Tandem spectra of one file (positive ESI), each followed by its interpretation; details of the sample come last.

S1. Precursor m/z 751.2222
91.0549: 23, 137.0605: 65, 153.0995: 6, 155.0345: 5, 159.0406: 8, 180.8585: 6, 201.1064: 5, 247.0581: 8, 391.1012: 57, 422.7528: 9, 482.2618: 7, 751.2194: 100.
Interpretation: Low-mass fragments fit 155.0345 C7H7O4+, 137.0605 C8H9O2+, 91.0549 C7H7+. Candidate ion formulas, none certain: C22H47N4O20S2+ 0.13. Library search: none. Retention 947 s.

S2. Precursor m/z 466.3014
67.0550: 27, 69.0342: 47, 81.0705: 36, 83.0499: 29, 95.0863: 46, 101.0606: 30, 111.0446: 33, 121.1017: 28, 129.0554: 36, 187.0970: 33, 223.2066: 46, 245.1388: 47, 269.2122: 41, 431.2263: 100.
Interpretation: Likely formula C22H40O9 ([M+NH4]+, ion C22H44NO9+). This ion alone may not settle the call. Retention 946 s.
Fragment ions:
  m/z 269.2122 C16H29O3+
  m/z 245.1388 C12H21O5+
  m/z 223.2066 C15H27O+
  m/z 187.0970 C9H15O4+
  m/z 129.0554 C6H9O3+
  m/z 121.1017 C9H13+
  m/z 111.0446 C6H7O2+
  m/z 101.0606 C5H9O2+
  m/z 95.0863 C7H11+
  m/z 83.0499 C5H7O+
  m/z 81.0705 C6H9+
  m/z 69.0342 C4H5O+
  m/z 67.0550 C5H7+

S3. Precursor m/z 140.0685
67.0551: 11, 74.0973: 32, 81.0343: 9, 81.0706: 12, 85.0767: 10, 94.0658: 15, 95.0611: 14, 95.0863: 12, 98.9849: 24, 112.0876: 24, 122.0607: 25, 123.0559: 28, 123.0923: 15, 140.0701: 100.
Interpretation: Low-mass fragments fit 95.0611 C5H7N2+. Formula: undetermined. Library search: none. Retention 973 s.

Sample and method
Organism: Cyrtopodium glutiniferum
MS platform: Q Exactive Plus
Preparation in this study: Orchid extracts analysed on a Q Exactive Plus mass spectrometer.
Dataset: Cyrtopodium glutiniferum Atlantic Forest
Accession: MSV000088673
